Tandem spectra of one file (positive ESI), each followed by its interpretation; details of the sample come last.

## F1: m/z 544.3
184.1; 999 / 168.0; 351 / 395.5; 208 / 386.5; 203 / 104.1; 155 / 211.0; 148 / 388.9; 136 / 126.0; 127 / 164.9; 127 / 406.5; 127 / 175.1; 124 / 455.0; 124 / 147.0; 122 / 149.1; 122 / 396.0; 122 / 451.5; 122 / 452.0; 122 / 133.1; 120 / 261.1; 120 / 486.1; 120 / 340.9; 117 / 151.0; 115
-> Best ion formula, uncertain: C26H52NNaO7P+. tR 361 s.

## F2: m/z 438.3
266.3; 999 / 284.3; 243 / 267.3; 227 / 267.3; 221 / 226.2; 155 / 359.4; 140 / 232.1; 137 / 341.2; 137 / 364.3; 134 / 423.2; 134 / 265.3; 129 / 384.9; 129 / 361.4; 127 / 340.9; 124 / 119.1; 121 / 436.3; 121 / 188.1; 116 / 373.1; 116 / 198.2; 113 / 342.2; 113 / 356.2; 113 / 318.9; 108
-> Composition C21H45NO6P+; not identified further. This scan alone may not settle the call. tR 383 s.

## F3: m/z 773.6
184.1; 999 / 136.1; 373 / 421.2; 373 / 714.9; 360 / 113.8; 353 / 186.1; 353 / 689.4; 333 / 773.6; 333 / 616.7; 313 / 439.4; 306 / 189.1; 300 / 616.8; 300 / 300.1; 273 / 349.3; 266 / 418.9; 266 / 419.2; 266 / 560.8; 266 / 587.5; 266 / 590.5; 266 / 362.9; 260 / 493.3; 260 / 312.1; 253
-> A weak lead: PC 34:3, C42H78NO8P, [M+NH4]+. tR 419 s.

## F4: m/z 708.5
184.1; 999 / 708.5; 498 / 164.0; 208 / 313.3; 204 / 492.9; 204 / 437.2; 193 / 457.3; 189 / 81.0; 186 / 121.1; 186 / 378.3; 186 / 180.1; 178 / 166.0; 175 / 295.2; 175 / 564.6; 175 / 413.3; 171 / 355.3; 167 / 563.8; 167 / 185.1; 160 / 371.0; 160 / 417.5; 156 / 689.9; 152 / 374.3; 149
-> Best ion formula, uncertain: C38H77NO8P+. The selected precursor is its M+2 isotope peak. tR 433 s.

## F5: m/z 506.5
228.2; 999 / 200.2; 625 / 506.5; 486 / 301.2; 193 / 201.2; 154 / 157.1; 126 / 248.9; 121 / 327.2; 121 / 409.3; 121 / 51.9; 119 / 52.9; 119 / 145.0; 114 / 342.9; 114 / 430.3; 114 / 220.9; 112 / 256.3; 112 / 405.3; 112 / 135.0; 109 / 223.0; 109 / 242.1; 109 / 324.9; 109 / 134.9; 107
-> Best ion formula, uncertain: C30H61NNaO3+. Another ion of the same compound would help confirm this. tR 489 s.

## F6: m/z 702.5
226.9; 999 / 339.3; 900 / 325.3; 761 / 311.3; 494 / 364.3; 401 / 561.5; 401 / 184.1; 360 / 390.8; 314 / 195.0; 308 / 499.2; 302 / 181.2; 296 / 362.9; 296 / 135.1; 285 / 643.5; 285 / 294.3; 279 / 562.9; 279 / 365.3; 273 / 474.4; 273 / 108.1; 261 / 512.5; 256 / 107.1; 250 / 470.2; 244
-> Best ion formula, uncertain: C39H77NO7P+. tR 522 s.

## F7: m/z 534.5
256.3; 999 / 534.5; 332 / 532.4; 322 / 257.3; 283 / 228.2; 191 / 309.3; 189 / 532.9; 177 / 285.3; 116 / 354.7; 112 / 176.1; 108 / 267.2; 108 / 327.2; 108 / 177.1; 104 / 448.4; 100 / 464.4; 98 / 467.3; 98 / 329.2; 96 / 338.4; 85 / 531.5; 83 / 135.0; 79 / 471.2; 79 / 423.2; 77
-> Best ion formula, uncertain: C32H65NNaO3+. Another ion of the same compound would help confirm this. Confidence 0.80. tR 525 s.

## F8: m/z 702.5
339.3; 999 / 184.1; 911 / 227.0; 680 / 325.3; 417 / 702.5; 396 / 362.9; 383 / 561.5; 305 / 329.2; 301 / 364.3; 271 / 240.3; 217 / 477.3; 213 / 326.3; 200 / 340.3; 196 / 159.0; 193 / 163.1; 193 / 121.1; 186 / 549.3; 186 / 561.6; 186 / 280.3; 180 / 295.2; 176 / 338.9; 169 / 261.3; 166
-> Best ion formula, uncertain: C39H77NO7P+. tR 529 s.

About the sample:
Study organism: Bryozoan and Tunicates
Acquired on: maXis
Study design: Extracts of bryozoan and tunicate invertebrates from a reef were profiled by UPLC-MS/MS for molecular networking.
Preparation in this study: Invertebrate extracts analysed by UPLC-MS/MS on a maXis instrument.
Material: invertebrate extract (bryozoan or tunicate)
Method: UPLC-MS/MS, maXis
Dataset: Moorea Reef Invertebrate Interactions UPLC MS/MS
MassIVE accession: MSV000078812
